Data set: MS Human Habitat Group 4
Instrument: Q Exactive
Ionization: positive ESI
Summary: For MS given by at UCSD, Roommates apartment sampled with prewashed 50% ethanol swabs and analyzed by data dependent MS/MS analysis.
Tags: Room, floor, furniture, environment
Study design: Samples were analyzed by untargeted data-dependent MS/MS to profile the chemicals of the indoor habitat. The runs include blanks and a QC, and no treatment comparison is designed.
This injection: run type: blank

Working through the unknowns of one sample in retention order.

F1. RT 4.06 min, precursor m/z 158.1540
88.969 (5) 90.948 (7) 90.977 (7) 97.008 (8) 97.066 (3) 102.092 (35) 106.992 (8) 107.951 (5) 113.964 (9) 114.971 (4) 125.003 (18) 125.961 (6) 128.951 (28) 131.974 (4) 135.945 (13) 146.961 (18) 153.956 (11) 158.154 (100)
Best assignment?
Ion formula probably C9H20NO+.

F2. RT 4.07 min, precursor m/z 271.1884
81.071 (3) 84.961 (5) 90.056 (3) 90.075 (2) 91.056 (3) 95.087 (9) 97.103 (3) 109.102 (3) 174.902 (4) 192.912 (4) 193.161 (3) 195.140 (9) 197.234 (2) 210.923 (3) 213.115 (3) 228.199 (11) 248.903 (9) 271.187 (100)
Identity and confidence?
No formula scored well. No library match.

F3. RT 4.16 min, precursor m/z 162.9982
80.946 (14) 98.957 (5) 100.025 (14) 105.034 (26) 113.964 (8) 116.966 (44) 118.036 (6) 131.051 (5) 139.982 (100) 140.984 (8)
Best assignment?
Reads as inorganic or metal-containing ion.

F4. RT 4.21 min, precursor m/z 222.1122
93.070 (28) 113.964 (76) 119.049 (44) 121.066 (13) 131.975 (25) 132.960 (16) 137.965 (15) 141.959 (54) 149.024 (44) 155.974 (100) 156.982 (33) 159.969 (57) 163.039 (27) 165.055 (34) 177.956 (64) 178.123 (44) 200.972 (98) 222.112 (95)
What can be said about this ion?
The ion is C12H16NO3+. A better scan would help confirm this. Much of the strong signal is not assigned to this ion.

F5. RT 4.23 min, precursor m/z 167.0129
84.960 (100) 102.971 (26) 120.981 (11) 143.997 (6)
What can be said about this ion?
Reads as inorganic or metal-containing ion.

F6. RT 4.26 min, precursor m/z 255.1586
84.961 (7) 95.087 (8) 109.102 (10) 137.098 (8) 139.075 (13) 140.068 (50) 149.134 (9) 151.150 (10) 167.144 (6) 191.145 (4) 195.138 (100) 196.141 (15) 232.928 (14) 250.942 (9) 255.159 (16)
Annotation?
Likely formula C14H22O4 ([M+H]+, ion C14H23O4+).
Assigned peaks: 95.087 = C7H11+; 109.102 = C8H13+; 139.075 = C8H11O2+; 167.144 = C11H19O+ (C3H4O3 lost); 195.138 = C12H19O2+ (C2H4O2 lost); 255.159 = precursor

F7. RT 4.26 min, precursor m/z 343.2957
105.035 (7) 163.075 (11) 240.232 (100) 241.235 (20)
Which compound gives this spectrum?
The ion is C19H39N2O3+.

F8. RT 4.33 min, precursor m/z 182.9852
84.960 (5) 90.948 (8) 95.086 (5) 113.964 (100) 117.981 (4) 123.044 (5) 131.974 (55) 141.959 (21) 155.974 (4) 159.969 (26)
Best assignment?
Reads as inorganic or metal-containing ion.

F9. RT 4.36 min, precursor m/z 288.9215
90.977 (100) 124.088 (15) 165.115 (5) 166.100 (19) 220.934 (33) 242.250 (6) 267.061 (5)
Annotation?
Reads as inorganic or metal-containing ion.

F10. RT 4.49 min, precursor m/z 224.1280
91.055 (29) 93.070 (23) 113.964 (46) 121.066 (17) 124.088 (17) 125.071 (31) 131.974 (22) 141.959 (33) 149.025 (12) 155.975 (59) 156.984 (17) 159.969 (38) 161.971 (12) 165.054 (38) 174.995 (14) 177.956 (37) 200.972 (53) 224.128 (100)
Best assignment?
Ion formula probably C12H18NO3+. A better scan would help confirm this. Much of the strong signal is not assigned to this ion.

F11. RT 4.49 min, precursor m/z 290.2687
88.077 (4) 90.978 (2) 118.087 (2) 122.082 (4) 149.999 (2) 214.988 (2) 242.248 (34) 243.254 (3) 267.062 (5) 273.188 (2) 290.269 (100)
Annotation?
Likely formula C16H35NO3 ([M+H]+, ion C16H36NO3+).
Assigned peaks: 88.077 = C4H10NO+; 118.087 = C5H12NO2+; 122.082 = C4H12NO3+; 242.248 = C15H32NO+ (CH4O2 lost); 290.269 = precursor
Candidates for C16H35NO3 [M+H]+, with the chance of each: N,N-bis(2-hydroxyethyl)dodecan-1-amine oxide, CCCCCCCCCCCC[N+]([O-])(CCO)CCO: 0.46; none of these: 0.54

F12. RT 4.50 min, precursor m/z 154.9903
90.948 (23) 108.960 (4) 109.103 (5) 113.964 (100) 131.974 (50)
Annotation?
Reads as iron adduct ion (FeC4H7N2O+).

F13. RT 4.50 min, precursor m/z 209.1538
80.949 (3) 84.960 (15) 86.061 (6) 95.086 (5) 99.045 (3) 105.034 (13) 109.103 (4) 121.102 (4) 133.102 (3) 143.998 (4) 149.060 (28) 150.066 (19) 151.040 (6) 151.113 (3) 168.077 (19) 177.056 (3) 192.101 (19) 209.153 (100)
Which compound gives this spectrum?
Ion formula probably C13H21O2+. A better scan would help confirm this.

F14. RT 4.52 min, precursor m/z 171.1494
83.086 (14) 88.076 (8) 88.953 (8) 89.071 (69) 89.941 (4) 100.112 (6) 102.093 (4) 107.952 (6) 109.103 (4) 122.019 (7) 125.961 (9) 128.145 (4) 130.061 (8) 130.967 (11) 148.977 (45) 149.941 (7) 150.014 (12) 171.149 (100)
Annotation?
Likely formula C9H18N2O ([M+H]+, ion C9H19N2O+).

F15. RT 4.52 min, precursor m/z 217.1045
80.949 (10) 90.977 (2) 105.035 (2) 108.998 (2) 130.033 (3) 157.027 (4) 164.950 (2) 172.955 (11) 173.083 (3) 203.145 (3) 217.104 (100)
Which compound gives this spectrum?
Reads as inorganic or metal-containing ion.
